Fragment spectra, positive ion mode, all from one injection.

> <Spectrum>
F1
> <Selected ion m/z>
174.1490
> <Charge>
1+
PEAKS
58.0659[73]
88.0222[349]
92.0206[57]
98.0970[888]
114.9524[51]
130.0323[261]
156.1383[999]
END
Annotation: Composition C9H20NO2+; not identified further. RT = 367 s.
Annotated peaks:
m/z 156.1383 C9H18NO+ (loss of H2O)
m/z 98.0970 C6H12N+ (loss of C3H8O2)
m/z 58.0659 C3H8N+ (loss of C6H12O2)
Chance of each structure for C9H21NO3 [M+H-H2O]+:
Triisopropanolamine, CC(O)CN(CC(C)O)CC(C)O, p=30%
not listed, p=70%

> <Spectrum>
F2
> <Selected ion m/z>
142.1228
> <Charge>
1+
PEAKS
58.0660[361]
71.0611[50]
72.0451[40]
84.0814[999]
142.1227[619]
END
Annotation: C8H16NO+; most likely C8H15NO as [M+H]+. No structure assigned. RT = 368 s.
Annotated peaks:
m/z 142.1227 precursor
m/z 84.0814 C5H10N+ (loss of C3H6O)
m/z 72.0451 C3H6NO+ (loss of C5H10)
m/z 58.0660 C3H8N+ (loss of C5H8O)

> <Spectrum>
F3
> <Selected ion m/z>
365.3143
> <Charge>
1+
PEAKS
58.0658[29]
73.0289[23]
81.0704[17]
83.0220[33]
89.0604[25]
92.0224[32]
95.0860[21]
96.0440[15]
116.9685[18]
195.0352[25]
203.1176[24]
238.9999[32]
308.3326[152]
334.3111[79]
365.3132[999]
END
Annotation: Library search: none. Formula: undetermined. Low-mass fragments fit 95.0860 C7H11+, 89.0604 C4H9O2+, 81.0704 C6H9+, 73.0289 C3H5O2+, 58.0658 C3H8N+. Commonly read as 89.0604 (polyethylene glycol unit), though other structures fit. RT = 368 s

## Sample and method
Species: Homo sapiens
Mass spectrometer: Q-Exactive MS
Study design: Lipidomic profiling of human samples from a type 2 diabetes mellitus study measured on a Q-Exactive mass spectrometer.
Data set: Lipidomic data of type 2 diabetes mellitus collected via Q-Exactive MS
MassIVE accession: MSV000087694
